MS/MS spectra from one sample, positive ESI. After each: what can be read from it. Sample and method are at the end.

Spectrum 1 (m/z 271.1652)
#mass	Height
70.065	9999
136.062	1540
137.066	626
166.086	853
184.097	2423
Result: Best ion formula, uncertain: C13H23N2O4+. (p = 0.60). Eluted at 23 s.
Peaks: 70.065: C4H8N+; 166.086: C9H12NO2+; 184.097: C9H14NO3+ loss of C4H9NO

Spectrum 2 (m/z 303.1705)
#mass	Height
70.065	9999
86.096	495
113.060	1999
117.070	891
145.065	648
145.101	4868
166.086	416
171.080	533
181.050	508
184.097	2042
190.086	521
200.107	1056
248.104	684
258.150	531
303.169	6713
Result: Best ion formula, uncertain: C17H23N2O3+. This spectrum alone may not be enough to confirm it. (p = 0.67). Eluted at 24 s.
Peaks: 70.065: C4H8N+; 86.096: C5H12N+; 113.060: C6H9O2+; 117.070: C9H9+; 145.065: C10H9O+; 145.101: C11H13+; 166.086: C9H12NO2+; 171.080: C12H11O+; 184.097: C9H14NO3+; 190.086: C11H12NO2+; 200.107: C13H14NO+; 303.169: C17H23N2O3+ precursor

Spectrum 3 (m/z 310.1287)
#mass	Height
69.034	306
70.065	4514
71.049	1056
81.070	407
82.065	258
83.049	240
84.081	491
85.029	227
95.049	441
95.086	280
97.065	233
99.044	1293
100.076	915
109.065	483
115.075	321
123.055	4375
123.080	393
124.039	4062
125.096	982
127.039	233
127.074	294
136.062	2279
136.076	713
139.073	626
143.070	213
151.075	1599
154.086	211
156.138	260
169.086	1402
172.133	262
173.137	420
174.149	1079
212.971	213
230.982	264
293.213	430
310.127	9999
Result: Best ion formula, uncertain: C15H20NO6+. (p = 0.69). Eluted at 25 s.
Peaks: 69.034: C4H5O+; 70.065: C4H8N+; 71.049: C4H7O+; 81.070: C6H9+; 82.065: C5H8N+; 83.049: C5H7O+; 84.081: C5H10N+; 85.029: C4H5O2+; 95.049: C6H7O+; 95.086: C7H11+; 97.065: C6H9O+; 99.044: C5H7O2+; 100.076: C5H10NO+; 109.065: C7H9O+; 115.075: C6H11O2+; 123.080: C8H11O+; 124.039: C6H6NO2+; 125.096: C8H13O+; 127.039: C6H7O3+; 136.076: C8H10NO+; 143.070: C7H11O3+; 151.075: C9H11O2+; 154.086: C8H12NO2+; 169.086: C9H13O3+; 310.127: C15H20NO6+ precursor

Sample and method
Species named by the depositors: Alternaria
Mass spectrometer: Q Exactive
Preparation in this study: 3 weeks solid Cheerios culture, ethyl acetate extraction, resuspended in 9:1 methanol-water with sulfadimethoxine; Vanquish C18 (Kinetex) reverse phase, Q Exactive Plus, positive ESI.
Extract: ethyl acetate
Material: fungal culture extract
Method: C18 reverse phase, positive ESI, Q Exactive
Time: 3 weeks
Dataset: Chemical and Genetic Fungal Diversity
